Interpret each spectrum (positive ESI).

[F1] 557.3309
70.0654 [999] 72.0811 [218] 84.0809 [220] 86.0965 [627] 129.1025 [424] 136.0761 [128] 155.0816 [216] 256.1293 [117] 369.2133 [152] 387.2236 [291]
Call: Ion formula probably C25H45N6O8+. A better scan would help confirm this. Estimated probability 0.68. Retention 148 s.
Fragment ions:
70.0654 = C4H8N+
72.0811 = C4H10N+
84.0809 = C5H10N+
86.0965 = C5H12N+
129.1025 = C6H13N2O+
136.0761 = C8H10NO+
155.0816 = C7H11N2O2+
256.1293 = C11H18N3O4+
369.2133 = C17H29N4O5+ loss of C8H16N2O3
387.2236 = C17H31N4O6+ loss of C8H14N2O2

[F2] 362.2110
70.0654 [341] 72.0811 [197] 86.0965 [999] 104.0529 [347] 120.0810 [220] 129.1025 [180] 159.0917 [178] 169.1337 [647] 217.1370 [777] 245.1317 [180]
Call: Tentatively Leu-Val-Met, CSCCC(NC(=O)C(NC(=O)C(N)CC(C)C)C(C)C)C(=O)O or a related isomer (C16H31N3O4S, [M+H]+). Class: Carboxylic acids and derivatives. Estimated probability 0.51. Retention 149 s.
Fragment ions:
70.0654 = C4H8N+
72.0811 = C4H10N+
86.0965 = C5H12N+
104.0529 = C4H10NS+
120.0810 = C8H10N+
129.1025 = C6H13N2O+
159.0917 = C10H11N2+
169.1337 = C9H17N2O+ loss of C7H15NO3S
217.1370 = C10H21N2OS+ loss of C6H11NO3
245.1317 = C11H21N2O2S+ loss of C5H11NO2

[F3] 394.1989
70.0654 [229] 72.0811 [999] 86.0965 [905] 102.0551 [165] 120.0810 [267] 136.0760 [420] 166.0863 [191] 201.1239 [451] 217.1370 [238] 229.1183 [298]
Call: Tentatively Glu-Val-Phe, CC(C)C(NC(=O)C(N)CCC(=O)O)C(=O)NC(Cc1ccccc1)C(=O)O or a related isomer (C19H27N3O6, [M+H]+). Estimated probability 0.53. Retention 149 s.
Fragment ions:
70.0654 = C4H8N+
72.0811 = C4H10N+
86.0965 = C5H12N+
102.0551 = C4H8NO2+
120.0810 = C8H10N+
136.0760 = C8H10NO+
166.0863 = C9H12NO2+
201.1239 = C9H17N2O3+ loss of C10H11NO3
229.1183 = C10H17N2O4+ loss of C9H11NO2

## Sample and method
Organism: Collinsella aerofaciens
Mass spectrometer: Q Exactive
Preparation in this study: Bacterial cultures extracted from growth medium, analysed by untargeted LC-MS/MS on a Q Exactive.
Time: 72 h
Material: bacterial culture
Treatment: bile acids added
Strain: G000169035 | Collinsella aerofaciens ATCC 25986
Data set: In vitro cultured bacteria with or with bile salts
Keywords: Bile acids, Mono-culture
